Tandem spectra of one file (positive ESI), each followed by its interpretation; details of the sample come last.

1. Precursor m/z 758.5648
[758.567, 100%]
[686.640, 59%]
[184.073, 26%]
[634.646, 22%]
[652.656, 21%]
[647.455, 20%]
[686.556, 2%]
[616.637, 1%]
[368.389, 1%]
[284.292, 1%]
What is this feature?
Best ion formula, uncertain: C42H81NO8P+. Retention time: 546 s.

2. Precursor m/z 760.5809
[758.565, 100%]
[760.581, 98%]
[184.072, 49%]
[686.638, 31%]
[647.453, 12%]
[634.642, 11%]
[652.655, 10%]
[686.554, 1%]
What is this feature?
Best ion formula, uncertain: C42H83NO8P+. Retention time: 546 s.

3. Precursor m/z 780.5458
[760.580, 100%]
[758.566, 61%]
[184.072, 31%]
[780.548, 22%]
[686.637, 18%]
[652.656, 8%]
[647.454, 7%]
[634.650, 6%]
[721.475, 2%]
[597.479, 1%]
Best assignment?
The ion is C42H80NNaO8P+. Much of the strong signal is not assigned to this ion. Retention time: 546 s.

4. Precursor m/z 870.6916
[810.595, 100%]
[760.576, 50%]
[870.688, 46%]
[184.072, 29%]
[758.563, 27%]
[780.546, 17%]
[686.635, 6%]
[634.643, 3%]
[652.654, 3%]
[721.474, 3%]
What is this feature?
Best ion formula, uncertain: C50H97NO8P+. Much of the strong signal is not assigned to this ion. Retention time: 546 s.

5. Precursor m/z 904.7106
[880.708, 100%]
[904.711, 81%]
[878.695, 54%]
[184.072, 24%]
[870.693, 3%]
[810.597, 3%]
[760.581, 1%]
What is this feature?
Best ion formula, uncertain: C54H99NO7P+. A better scan would help confirm this. Retention time: 547 s.

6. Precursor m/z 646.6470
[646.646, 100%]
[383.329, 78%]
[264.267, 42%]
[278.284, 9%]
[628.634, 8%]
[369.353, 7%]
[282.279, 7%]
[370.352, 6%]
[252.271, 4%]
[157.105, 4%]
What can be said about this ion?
Best ion formula, uncertain: C43H84NO2+. Retention time: 548 s.

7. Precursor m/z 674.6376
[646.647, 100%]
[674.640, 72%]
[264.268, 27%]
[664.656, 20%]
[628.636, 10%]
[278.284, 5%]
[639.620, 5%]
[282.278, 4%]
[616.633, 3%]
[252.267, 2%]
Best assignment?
A weak lead: Cer 42:0;O2, C42H85NO3, [M+Na]+. Another ion of the same compound would help confirm this. (p = 0.58). Retention time: 548 s.
Annotated peaks: 674.640: C42H85NNaO3+ precursor; 646.647: C41H85NNaO2+ (CO lost); 628.636: C41H83NNaO+ (CH2O2 lost); 282.278: C18H36NO+; 278.284: C19H36N+; 264.268: C18H34N+

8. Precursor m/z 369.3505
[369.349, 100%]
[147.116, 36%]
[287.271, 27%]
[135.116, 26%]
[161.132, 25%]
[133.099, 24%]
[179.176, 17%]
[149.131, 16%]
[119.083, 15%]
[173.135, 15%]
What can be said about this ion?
The ion is C27H45+. Possibly formed in the source. Retention time: 550 s.

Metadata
Organism or sample type: Homo sapiens
Study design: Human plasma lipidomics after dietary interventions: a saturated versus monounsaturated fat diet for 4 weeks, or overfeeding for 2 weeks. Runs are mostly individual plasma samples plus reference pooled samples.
Run details: material: plasma
Project: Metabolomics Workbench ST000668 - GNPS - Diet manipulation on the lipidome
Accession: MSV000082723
